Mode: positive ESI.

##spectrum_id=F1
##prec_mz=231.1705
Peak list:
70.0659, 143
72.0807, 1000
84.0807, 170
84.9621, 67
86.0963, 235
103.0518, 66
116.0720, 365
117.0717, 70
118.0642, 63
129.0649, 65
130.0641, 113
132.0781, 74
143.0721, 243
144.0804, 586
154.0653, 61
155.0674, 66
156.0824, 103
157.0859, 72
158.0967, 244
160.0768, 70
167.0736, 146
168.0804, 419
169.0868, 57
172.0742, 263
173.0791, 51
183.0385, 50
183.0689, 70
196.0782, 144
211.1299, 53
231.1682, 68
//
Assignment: C11H23N2O3+; most likely C11H22N2O3 as [M+H]+. No structure assigned. Some main peaks are unassigned, so the spectrum may be mixed. Retention time: 181 s.

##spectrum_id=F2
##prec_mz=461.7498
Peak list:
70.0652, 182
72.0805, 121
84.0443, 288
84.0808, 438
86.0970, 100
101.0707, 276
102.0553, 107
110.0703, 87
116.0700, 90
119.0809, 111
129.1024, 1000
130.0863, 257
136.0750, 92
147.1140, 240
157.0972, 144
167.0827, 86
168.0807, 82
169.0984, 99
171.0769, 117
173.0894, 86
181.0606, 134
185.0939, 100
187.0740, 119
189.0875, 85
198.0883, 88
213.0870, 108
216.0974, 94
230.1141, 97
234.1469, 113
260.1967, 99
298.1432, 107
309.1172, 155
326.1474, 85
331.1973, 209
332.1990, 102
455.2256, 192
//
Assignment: Low-mass fragments fit 171.0769 C7H11N2O3+, 157.0972 C7H13N2O2+, 130.0863 C6H12NO2+, 129.1024 C6H13N2O+, 119.0809 C4H11N2O2+, 116.0700 C5H10NO2+, 102.0553 C4H8NO2+, 101.0707 C4H9N2O+, 84.0808 C5H10N+, 84.0443 C4H6NO+, 72.0805 C4H10N+, 70.0652 C4H8N+. Retention time: 182 s.

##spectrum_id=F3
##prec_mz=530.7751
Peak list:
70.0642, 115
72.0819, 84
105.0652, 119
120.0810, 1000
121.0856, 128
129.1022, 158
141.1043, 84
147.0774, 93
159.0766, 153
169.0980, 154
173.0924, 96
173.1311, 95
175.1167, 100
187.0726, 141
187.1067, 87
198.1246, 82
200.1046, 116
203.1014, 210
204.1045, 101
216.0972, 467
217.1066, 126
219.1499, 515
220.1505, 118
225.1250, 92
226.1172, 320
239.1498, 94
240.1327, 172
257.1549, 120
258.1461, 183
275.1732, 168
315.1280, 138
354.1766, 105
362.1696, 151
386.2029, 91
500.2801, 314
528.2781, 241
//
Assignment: Low-mass fragments fit 173.0924 C7H13N2O3+, 159.0766 C6H11N2O3+, 129.1022 C6H13N2O+, 120.0810 C8H10N+, 105.0652 C3H9N2O2+. Retention time: 183 s.

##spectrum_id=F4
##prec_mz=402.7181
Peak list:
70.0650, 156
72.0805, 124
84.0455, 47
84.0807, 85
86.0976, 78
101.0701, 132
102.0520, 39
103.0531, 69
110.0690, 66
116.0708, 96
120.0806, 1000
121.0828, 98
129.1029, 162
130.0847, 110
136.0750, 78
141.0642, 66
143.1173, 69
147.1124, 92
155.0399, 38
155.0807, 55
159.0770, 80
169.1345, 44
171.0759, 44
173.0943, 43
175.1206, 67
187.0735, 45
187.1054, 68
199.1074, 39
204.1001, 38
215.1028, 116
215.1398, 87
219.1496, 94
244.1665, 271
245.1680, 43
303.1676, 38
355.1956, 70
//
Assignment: Low-mass fragments fit 147.1124 C6H15N2O2+, 120.0806 C8H10N+, 116.0708 C5H10NO2+, 84.0807 C5H10N+, 72.0805 C4H10N+, 70.0650 C4H8N+. Retention time: 183 s.

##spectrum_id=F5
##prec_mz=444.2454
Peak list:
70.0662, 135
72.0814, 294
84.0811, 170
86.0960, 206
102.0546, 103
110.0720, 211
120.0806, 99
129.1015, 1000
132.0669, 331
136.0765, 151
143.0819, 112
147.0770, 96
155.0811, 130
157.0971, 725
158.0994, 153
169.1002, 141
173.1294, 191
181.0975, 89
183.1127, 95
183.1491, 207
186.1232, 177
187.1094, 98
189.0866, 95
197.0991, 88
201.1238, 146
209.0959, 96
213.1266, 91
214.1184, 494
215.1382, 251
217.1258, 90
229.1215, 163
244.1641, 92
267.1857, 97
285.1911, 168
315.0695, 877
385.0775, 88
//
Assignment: C19H34N5O7+; most likely C19H33N5O7 as [M+H]+. No structure assigned. Retention time: 185 s.
Ranked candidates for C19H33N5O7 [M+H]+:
  CC(C)C(NC(=O)CN)C(=O)NCC(=O)NC(C(=O)N1CC(O)CC1C(=O)O)C(C)C (in silico): 0.15
  something else: 0.85
Peak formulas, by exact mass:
  m/z 72.0814 C4H10N+
  m/z 84.0811 C5H10N+
  m/z 86.0960 C5H12N+
  m/z 102.0546 C4H8NO2+
  m/z 110.0720 C5H8N3+
  m/z 120.0806 C8H10N+
  m/z 129.1015 C6H13N2O+
  m/z 136.0765 C8H10NO+
  m/z 143.0819 C6H11N2O2+
  m/z 147.0770 C5H11N2O3+
  m/z 155.0811 C7H11N2O2+
  m/z 157.0971 C7H13N2O2+
  m/z 169.1002 C13H13+
  m/z 181.0975 C9H13N2O2+
  m/z 183.1127 C9H15N2O2+
  m/z 183.1491 C10H19N2O+
  m/z 186.1232 C8H16N3O2+
  m/z 189.0866 C7H13N2O4+
  m/z 201.1238 C9H17N2O3+
  m/z 209.0959 C15H13O+
  m/z 213.1266 C15H17O+
  m/z 214.1184 C9H16N3O3+
  m/z 215.1382 C10H19N2O3+
  m/z 229.1215 C15H17O2+
  m/z 267.1857 C18H23N2+
  m/z 285.1911 C13H25N4O3+

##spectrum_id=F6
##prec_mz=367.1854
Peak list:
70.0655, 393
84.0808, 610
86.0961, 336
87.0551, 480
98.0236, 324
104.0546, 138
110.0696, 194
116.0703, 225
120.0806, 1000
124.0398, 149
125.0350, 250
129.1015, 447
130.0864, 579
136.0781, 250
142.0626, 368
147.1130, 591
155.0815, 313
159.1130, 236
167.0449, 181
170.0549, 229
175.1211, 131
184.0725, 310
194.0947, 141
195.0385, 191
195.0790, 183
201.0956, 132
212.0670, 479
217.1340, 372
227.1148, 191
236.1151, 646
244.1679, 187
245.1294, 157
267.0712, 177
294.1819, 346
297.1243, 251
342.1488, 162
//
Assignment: Low-mass fragments fit 159.1130 C7H15N2O2+, 155.0815 C7H11N2O2+, 147.1130 C6H15N2O2+, 130.0864 C6H12NO2+, 125.0350 C5H5N2O2+, 124.0398 C6H6NO2+, 120.0806 C8H10N+, 116.0703 C5H10NO2+, 98.0236 C4H4NO2+, 87.0551 C3H7N2O+, 86.0961 C5H12N+, 84.0808 C5H10N+, 70.0655 C4H8N+. Tentative formulas, best first: C18H27N2O6+ 0.11. Retention time: 185 s.

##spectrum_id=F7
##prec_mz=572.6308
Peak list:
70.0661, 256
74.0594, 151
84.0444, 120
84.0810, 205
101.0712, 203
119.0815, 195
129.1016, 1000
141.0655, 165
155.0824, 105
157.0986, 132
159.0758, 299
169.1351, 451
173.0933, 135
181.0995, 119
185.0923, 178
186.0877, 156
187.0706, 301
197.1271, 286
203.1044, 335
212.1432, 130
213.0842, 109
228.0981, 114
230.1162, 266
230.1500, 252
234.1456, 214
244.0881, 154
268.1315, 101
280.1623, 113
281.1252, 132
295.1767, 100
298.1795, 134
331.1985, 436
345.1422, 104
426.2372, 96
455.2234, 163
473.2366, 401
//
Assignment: Low-mass fragments fit 159.0758 C6H11N2O3+, 141.0655 C6H9N2O2+, 119.0815 C4H11N2O2+, 101.0712 C4H9N2O+, 84.0810 C5H10N+, 84.0444 C4H6NO+, 74.0594 C3H8NO+. Retention time: 186 s.

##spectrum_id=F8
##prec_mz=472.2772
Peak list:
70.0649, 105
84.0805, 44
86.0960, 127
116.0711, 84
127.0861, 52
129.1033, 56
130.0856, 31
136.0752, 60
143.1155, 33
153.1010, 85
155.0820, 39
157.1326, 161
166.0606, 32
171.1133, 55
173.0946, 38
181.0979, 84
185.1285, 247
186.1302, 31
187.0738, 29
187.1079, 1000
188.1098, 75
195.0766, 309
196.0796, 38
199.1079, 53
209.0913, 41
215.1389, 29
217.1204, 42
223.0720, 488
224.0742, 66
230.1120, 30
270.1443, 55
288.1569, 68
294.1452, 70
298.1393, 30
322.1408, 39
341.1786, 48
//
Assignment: C21H38N5O7+; most likely C21H37N5O7 as [M+H]+. No structure assigned. Likely class: Polypeptides. A better scan would help confirm this. Retention time: 187 s.
Peak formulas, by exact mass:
  m/z 70.0649 C4H8N+
  m/z 84.0805 C5H10N+
  m/z 86.0960 C5H12N+
  m/z 116.0711 C5H10NO2+
  m/z 127.0861 C6H11N2O+
  m/z 136.0752 C8H10NO+
  m/z 171.1133 C8H15N2O2+
  m/z 181.0979 C9H13N2O2+
  m/z 185.1285 C9H17N2O2+
  m/z 187.1079 C8H15N2O3+
  m/z 195.0766 C9H11N2O3+
  m/z 199.1079 C9H15N2O3+
  m/z 209.0913 C10H13N2O3+
  m/z 223.0720 C10H11N2O4+
  m/z 270.1443 C12H20N3O4+
  m/z 294.1452 C14H20N3O4+

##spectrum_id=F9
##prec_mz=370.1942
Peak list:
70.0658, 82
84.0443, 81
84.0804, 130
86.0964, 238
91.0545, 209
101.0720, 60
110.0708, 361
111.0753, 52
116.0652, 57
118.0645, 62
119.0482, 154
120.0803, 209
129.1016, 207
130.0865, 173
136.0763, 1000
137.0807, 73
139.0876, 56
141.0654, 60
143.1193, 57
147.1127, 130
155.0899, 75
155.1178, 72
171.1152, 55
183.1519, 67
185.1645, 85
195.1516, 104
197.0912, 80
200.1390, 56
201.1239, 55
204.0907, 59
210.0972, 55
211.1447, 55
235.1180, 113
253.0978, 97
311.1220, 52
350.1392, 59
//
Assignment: Low-mass fragments fit 155.1178 C8H15N2O+, 147.1127 C6H15N2O2+, 141.0654 C6H9N2O2+, 130.0865 C6H12NO2+, 120.0803 C8H10N+, 118.0645 C8H8N+, 110.0708 C5H8N3+, 91.0545 C7H7+, 86.0964 C5H12N+, 84.0804 C5H10N+, 84.0443 C4H6NO+. Retention time: 189 s.

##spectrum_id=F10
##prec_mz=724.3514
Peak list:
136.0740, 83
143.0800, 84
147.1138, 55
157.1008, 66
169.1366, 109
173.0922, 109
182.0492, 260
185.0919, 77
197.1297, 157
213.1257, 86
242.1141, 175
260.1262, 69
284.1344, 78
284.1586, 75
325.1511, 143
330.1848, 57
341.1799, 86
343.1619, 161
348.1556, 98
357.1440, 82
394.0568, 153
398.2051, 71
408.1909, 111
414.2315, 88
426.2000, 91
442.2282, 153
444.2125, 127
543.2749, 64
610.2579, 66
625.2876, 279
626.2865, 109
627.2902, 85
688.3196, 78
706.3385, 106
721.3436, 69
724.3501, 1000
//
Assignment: C32H50N7O12+; most likely C32H49N7O12 as [M+H]+. No structure assigned. A better scan would help confirm this. Retention time: 190 s.
Ranked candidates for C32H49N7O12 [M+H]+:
  CC(C)C(N)C(=O)N1CCCC1C(=O)NC(CO)C(=O)NCC(=O)NC(C(=O)NC(C(=O)NC(Cc1ccc(O)cc1)C(=O)O)C(C)O)C(C)O (in silico): 0.15
  something else: 0.85
Peak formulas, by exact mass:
  m/z 136.0740 C6H8N4+•
  m/z 157.1008 C12H13+
  m/z 173.0922 C7H13N2O3+
  m/z 185.0919 C8H13N2O3+
  m/z 213.1257 C13H15N3+•
  m/z 260.1262 C11H14N7O+
  m/z 325.1511 C14H21N4O5+
  m/z 330.1848 C23H24NO+
  m/z 341.1799 C14H29O9+
  m/z 343.1619 C14H23N4O6+
  m/z 357.1440 C19H21N2O5+
  m/z 408.1909 C23H26N3O4+
  m/z 414.2315 C13H32N7O8+
  m/z 444.2125 C23H30N3O6+
  m/z 610.2579 C26H38N6O11+•
  m/z 625.2876 C30H39N7O8+•
  m/z 706.3385 C32H48N7O11+ loss of H2O
  m/z 724.3501 C32H50N7O12+ precursor

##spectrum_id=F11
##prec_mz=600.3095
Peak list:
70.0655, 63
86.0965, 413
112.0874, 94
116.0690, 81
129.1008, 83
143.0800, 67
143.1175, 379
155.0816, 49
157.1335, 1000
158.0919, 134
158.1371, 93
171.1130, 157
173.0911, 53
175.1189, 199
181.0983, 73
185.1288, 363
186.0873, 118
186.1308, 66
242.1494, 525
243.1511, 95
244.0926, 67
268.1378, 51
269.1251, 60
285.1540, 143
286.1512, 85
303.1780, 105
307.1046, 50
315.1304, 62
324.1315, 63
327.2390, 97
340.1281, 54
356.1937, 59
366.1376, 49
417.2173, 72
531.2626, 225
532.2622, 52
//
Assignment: Low-mass fragments fit 171.1130 C8H15N2O2+, 158.0919 C6H12N3O2+, 157.1335 C8H17N2O+, 143.1175 C7H15N2O+, 86.0965 C5H12N+, 70.0655 C4H8N+. Retention time: 190 s.

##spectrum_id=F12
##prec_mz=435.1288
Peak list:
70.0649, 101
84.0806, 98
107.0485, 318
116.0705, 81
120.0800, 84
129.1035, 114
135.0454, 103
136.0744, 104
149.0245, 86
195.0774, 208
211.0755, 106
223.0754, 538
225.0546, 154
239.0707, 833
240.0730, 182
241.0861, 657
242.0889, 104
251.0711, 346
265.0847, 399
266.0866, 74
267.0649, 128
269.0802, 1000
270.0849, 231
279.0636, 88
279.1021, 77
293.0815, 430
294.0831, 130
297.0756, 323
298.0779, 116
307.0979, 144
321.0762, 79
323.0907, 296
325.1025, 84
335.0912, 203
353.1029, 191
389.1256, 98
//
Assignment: Low-mass fragments fit 116.0705 C5H10NO2+, 84.0806 C5H10N+, 70.0649 C4H8N+. Retention time: 192 s.

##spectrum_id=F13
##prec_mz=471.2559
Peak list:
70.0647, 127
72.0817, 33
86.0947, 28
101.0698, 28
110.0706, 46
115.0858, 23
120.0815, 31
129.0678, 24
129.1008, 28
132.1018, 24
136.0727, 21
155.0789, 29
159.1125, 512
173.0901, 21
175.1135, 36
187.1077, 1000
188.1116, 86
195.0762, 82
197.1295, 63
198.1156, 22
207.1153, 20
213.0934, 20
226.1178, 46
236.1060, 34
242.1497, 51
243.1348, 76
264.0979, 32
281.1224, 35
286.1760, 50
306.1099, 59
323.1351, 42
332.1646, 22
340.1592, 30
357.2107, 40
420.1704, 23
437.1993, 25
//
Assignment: Tentative composition C20H35N6O7+. This spectrum alone may not be enough to confirm it. Retention time: 192 s.
Peak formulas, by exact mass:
  m/z 70.0647 C4H8N+
  m/z 110.0706 C5H8N3+
  m/z 159.1125 C7H15N2O2+
  m/z 187.1077 C8H15N2O3+
  m/z 195.0762 C9H11N2O3+
  m/z 226.1178 C10H16N3O3+
  m/z 242.1497 C11H20N3O3+
  m/z 286.1760 C13H24N3O4+
  m/z 323.1351 C14H19N4O5+

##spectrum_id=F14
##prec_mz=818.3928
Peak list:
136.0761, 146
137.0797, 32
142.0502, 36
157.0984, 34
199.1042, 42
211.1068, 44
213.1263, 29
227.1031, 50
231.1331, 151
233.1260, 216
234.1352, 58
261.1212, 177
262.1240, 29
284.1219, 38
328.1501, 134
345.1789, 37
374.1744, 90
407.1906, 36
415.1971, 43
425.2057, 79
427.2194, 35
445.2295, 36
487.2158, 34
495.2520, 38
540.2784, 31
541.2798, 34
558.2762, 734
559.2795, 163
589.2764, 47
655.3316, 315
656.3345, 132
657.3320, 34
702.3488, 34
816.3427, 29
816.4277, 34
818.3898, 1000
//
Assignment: Tentative composition C38H56N7O13+. Retention time: 193 s.
Peak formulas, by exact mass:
  m/z 136.0761 C8H10NO+
  m/z 142.0502 C6H8NO3+
  m/z 199.1042 C4H15N4O5+
  m/z 211.1068 C10H15N2O3+
  m/z 231.1331 C10H19N2O4+
  m/z 234.1352 C11H16N5O+
  m/z 328.1501 C14H22N3O6+
  m/z 374.1744 C24H24NO3+
  m/z 407.1906 C18H31O10+
  m/z 427.2194 C19H31N4O7+
  m/z 495.2520 C16H39N4O13+
  m/z 541.2798 C31H41O8+
  m/z 558.2762 C24H40N5O10+
  m/z 589.2764 C30H41N2O10+
  m/z 818.3898 C38H56N7O13+ precursor

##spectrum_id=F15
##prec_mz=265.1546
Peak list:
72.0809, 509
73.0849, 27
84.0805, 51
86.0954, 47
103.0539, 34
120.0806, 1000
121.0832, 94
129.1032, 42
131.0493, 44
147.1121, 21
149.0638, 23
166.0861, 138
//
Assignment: C14H21N2O3+; most likely C14H20N2O3 as [M+H]+. No structure assigned. Retention time: 194 s.
Ranked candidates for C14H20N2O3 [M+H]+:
  Valylphenylalanine, CC(C)C(N)C(=O)NC(Cc1ccccc1)C(=O)O: 0.10
  something else: 0.90
Peak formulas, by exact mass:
  m/z 72.0809 C4H10N+
  m/z 84.0805 C5H10N+
  m/z 86.0954 C5H12N+
  m/z 120.0806 C8H10N+
  m/z 129.1032 C6H13N2O+
  m/z 131.0493 C9H7O+
  m/z 166.0861 C9H12NO2+ loss of C5H9NO

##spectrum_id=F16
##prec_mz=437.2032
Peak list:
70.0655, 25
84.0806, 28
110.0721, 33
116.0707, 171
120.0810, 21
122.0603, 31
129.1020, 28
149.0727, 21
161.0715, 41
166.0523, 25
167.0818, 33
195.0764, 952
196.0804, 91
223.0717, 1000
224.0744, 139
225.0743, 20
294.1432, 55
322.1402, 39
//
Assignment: Tentative composition C20H29N4O7+. Retention time: 194 s.
Peak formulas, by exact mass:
  m/z 116.0707 C5H10NO2+
  m/z 161.0715 C9H9N2O+
  m/z 195.0764 C9H11N2O3+
  m/z 223.0717 C10H11N2O4+

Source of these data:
Organism or sample type: Acinonyx jubatus
Instrument: maXis
Study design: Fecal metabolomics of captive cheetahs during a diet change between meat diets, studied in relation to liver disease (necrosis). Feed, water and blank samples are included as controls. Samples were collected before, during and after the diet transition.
Health: healthy
Method: C18 positive ESI maXis
Treatment: original diet (Special Beef)
Material: feces
Data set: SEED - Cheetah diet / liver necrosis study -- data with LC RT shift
